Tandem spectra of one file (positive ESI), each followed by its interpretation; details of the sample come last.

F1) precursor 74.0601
74.060:100[C3H8NO+ (precursor)] 56.049:9[C3H6N+ (H2O lost)] 46.065:4[C2H8N+ (CO lost)] 57.033:4[C3H5O+ (NH3 lost)] 71.029:2 46.029:1[CH4NO+ (C2H4 lost)]
Best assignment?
Likely formula C3H7NO ([M+H]+, ion C3H8NO+). tR 0.2 min. CE 30.
Chance of each structure for C3H7NO [M+H]+: Aminoacetone, CC(=O)CN (0.22) | Propanamide, CCC(N)=O (0.09) | 2-aminoprop-2-en-1-ol, C=C(N)CO (0.03) | not listed (0.66)

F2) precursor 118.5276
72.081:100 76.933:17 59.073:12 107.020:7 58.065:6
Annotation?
No confident formula. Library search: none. The spectrum may be mixed. tR 0.2 min. CE 30.

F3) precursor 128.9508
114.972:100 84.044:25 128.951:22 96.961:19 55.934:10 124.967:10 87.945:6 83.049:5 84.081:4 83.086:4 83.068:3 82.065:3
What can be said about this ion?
Probably not a sample metabolite as such: iron adduct ion, FeC2H3NO2+. tR 0.2 min. CE 30.

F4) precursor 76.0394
76.039:100[C2H6NO2+ (precursor)] 58.029:7[C2H4NO+ (H2O lost)] 43.018:4 59.037:1 58.065:1
Which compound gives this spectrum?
[M+H]+ of C2H5NO2; best candidate, uncertain: Acetohydroxamic acid, CC(=O)NO. tR 0.2 min. CE 30.
Chance of each structure for C2H5NO2 [M+H]+: Acetohydroxamic acid, CC(=O)NO (0.54) | Glycine, NCC(=O)O (0.06) | not listed (0.40)

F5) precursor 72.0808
72.081:100[C4H10N+ (precursor)] 55.054:10[C4H7+ (NH3 lost)] 44.049:2[C2H6N+ (C2H4 lost)] 55.018:1 53.818:1 43.929:1
Which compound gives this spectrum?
Likely formula C4H9N ([M+H]+, ion C4H10N+). tR 0.2 min. CE 30.
Chance of each structure for C4H9N [M+H]+: Pyrrolidine, C1CCNC1 (0.16) | not listed (0.84)

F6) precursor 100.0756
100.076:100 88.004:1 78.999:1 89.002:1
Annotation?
Ion formula probably C5H10NO+. tR 0.2 min. CE 30.

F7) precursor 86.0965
86.096:100[C5H12N+ (precursor)] 69.070:9[C5H9+ (NH3 lost)] 44.049:6[C2H6N+ (C3H6 lost)] 69.033:5 58.065:4[C3H8N+ (C2H4 lost)]
Identity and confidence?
Likely formula C5H11N ([M+H]+, ion C5H12N+). The spectrum may be mixed. tR 0.2 min. CE 30.
Chance of each structure for C5H11N [M+H]+: 2-ethyl-3-methylaziridine, CCC1NC1C (0.24) | Piperidine, C1CCNCC1 (0.10) | N-ethylprop-1-en-2-amine, C=C(C)NCC (0.05) | not listed (0.61)

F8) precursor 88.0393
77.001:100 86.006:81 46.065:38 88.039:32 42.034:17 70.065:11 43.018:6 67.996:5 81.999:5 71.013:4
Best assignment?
Likely formula C3H5NO2 ([M+H]+, ion C3H6NO2+). The spectrum may be mixed. tR 0.1 min. CE 30.

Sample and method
Sample origin: Lacticaseibacillus casei
Acquired on: Thermo Orbitrap Exploris 120
Method: positive ion mode, reversed phase
Genotype: wild type
Treatment: hydrogen peroxide oxidative stress
Time: 2 hours
Dose: 1.5 mM
Material: bacterial cells
Medium: MRS
Dataset: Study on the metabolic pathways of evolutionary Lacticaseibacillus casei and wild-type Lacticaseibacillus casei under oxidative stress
